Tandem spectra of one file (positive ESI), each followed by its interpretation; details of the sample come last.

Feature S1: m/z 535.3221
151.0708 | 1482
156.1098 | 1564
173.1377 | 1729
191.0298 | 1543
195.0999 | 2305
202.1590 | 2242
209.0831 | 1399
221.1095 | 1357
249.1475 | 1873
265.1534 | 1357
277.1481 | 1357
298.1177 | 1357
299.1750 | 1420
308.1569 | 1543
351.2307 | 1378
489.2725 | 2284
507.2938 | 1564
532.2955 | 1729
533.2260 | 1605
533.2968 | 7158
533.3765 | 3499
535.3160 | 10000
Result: Losses from the precursor: C2H4 to 507.2938. RT = 4.9 min

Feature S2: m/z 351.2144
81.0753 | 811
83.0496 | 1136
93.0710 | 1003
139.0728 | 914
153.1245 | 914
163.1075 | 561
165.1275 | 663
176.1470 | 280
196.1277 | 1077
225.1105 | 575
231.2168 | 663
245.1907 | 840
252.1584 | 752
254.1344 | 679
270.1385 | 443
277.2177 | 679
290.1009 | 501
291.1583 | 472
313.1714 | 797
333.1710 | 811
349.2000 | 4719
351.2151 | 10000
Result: Ion formula C20H31O5+; adduct and structure open. A better scan would help confirm this. RT = 4.9 min

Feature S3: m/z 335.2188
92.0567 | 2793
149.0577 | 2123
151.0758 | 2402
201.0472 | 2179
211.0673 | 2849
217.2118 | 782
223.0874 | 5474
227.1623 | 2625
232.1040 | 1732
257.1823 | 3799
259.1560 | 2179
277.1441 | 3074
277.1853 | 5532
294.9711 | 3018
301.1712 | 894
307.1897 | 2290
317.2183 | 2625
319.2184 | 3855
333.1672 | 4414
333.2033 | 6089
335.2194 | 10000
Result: Best ion formula, uncertain: C20H31O4+. A better scan would help confirm this. Much of the strong signal is not assigned to this ion. RT = 4.9 min

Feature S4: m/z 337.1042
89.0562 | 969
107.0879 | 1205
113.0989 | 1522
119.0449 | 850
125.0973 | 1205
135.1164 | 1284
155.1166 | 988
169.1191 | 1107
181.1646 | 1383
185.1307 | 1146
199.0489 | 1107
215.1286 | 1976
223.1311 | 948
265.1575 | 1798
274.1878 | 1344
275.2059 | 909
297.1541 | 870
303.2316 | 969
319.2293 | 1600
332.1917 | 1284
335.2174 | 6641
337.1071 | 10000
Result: Best ion formula, uncertain: C18H18NaO5+. Another ion of the same compound would help confirm this. RT = 4.9 min

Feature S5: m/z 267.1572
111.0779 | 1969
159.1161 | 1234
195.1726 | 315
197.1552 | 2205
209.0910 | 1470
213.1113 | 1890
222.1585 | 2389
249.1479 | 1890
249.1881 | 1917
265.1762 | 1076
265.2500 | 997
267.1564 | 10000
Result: Best ion formula, uncertain: C13H24NaO4+. A better scan would help confirm this. RT = 4.9 min

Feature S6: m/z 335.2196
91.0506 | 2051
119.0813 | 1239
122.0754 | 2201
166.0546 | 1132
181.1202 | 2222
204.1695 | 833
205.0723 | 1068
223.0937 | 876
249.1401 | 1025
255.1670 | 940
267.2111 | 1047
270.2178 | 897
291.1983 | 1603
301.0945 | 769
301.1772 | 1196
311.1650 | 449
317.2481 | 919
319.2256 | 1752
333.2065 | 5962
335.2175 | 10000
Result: Best ion formula, uncertain: C18H32NaO4+. A better scan would help confirm this. RT = 4.9 min

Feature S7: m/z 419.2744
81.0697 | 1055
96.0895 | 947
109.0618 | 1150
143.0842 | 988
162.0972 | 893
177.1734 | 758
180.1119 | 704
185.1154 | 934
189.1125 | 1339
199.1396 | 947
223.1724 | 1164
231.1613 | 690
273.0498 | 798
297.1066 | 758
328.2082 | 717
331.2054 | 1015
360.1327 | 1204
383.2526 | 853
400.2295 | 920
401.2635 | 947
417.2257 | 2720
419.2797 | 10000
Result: Losses from the precursor: H2O to 401.2635, 2 H2O to 383.2526. Small ions: 81.0697 C6H9+. RT = 4.9 min

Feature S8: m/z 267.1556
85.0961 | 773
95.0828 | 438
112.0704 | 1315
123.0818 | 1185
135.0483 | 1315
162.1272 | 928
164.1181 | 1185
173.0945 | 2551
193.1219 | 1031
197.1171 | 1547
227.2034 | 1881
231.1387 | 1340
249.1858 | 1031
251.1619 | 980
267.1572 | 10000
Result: Best ion formula, uncertain: C13H24NaO4+. A better scan would help confirm this. RT = 5.0 min

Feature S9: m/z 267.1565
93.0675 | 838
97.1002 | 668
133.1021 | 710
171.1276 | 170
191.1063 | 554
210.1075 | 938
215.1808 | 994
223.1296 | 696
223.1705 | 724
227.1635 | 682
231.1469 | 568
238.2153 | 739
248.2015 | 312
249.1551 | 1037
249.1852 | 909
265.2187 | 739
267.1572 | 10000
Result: Best ion formula, uncertain: C15H23O4+. A better scan would help confirm this. RT = 5.0 min

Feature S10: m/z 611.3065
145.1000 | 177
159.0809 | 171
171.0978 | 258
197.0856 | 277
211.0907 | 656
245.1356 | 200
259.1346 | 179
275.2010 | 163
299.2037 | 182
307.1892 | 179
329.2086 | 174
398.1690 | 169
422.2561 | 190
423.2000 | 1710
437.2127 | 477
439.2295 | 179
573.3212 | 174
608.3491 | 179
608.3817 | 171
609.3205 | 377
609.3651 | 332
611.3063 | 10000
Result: Best ion formula, uncertain: C29H48NaO12+. RT = 5.1 min.
Fragment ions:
- 145.1000 C11H13+
- 159.0809 C11H11O+
- 171.0978 C7H16NaO3+
- 245.1356 C10H22NaO5+
- 275.2010 C18H27O2+
- 611.3063 C29H48NaO12+ (precursor)

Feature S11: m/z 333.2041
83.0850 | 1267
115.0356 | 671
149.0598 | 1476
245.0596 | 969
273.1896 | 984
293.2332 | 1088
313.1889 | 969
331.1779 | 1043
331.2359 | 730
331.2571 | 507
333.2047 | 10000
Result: Best ion formula, uncertain: C18H30NaO4+. Another ion of the same compound would help confirm this. RT = 5.1 min

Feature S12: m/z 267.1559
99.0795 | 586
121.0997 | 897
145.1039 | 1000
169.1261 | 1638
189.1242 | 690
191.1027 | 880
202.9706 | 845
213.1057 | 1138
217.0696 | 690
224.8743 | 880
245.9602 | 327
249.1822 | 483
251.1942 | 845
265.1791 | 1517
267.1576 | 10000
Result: Best ion formula, uncertain: C13H24NaO4+. A better scan would help confirm this. RT = 5.1 min

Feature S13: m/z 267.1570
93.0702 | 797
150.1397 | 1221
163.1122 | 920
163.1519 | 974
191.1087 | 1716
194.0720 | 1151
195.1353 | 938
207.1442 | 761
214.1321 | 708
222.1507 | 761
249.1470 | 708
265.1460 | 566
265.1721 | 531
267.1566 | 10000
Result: Best ion formula, uncertain: C15H23O4+. A better scan would help confirm this. RT = 5.1 min

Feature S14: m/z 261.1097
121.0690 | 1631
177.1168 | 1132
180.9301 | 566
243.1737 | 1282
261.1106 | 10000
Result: Ion formula C13H18NaO4+; adduct and structure open. A better scan would help confirm this. RT = 5.1 min

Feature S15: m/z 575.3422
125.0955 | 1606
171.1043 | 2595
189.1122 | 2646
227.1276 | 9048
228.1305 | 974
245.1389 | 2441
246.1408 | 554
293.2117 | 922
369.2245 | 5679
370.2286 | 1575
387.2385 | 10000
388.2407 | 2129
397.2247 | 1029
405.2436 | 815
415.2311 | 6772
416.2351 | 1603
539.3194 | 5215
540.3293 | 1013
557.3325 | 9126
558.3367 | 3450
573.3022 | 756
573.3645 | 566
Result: Best ion formula, uncertain: C29H51O11+. RT = 5.1 min.
Fragment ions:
- 125.0955 C8H13O+
- 189.1122 C9H17O4+
- 227.1276 C12H19O4+
- 245.1389 C12H21O5+
- 293.2117 C18H29O3+
- 369.2245 C20H33O6+
- 387.2385 C20H35O7+
- 397.2247 C21H33O7+
- 415.2311 C21H35O8+
- 539.3194 C29H47O9+
- 557.3325 C29H49O10+

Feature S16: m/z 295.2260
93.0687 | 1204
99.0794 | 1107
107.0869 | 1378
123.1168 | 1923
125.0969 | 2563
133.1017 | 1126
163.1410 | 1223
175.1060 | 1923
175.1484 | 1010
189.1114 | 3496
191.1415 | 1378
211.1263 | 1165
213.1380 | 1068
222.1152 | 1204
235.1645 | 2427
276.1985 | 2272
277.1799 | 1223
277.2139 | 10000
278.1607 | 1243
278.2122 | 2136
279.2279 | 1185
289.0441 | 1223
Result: Ion formula C18H31O3+; adduct and structure open. RT = 5.1 min

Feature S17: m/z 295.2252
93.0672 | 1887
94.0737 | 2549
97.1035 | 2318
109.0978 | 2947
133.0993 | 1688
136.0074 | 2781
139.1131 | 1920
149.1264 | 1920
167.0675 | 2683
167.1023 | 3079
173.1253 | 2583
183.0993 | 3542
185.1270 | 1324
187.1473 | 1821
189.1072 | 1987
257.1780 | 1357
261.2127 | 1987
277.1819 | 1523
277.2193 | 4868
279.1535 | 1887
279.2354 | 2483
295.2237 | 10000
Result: Ion formula C18H31O3+; adduct and structure open. A better scan would help confirm this. Much of the strong signal is not assigned to this ion. RT = 5.2 min

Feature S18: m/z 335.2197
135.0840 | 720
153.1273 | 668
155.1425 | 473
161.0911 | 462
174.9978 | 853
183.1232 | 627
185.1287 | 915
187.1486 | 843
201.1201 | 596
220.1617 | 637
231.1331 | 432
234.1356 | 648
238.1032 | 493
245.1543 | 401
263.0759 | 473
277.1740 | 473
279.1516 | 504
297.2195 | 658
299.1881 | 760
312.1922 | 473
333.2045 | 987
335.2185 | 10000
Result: Best ion formula, uncertain: C18H32NaO4+. A better scan would help confirm this. RT = 5.2 min

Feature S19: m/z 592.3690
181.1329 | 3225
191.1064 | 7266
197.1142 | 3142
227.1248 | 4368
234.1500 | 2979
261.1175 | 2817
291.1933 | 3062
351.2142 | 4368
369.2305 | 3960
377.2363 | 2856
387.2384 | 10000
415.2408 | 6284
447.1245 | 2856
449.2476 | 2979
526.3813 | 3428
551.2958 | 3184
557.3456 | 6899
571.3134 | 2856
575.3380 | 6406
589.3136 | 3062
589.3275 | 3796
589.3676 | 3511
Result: Ion formula C29H54NO11+; adduct and structure open. A better scan would help confirm this. RT = 5.2 min

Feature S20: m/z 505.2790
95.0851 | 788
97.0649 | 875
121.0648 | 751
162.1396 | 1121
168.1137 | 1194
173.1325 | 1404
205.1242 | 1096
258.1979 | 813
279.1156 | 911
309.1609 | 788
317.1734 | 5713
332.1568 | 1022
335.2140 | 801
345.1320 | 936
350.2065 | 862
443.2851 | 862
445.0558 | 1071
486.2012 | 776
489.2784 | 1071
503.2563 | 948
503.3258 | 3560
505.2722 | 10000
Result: Small ions: 173.1325 C13H17+, 95.0851 C7H11+. RT = 5.2 min

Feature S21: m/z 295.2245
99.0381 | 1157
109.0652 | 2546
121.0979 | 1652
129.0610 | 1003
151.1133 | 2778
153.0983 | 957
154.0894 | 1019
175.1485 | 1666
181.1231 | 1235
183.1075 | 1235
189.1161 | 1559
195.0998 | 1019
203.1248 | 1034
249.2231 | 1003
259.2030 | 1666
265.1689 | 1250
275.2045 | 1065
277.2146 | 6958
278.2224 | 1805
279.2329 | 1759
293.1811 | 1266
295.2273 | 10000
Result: Best ion formula, uncertain: C18H31O3+. RT = 5.2 min

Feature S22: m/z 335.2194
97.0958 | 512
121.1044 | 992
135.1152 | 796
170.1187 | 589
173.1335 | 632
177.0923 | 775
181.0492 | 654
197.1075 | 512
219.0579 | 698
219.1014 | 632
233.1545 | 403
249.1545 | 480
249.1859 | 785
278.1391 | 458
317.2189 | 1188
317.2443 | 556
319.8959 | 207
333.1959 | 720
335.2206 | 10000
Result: Best ion formula, uncertain: C20H31O4+. A better scan would help confirm this. RT = 5.2 min

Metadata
Mass spectrometer: maXis
Study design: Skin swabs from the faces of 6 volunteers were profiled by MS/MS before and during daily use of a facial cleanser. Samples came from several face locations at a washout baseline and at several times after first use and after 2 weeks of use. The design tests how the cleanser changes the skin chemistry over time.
Run type: blank
Data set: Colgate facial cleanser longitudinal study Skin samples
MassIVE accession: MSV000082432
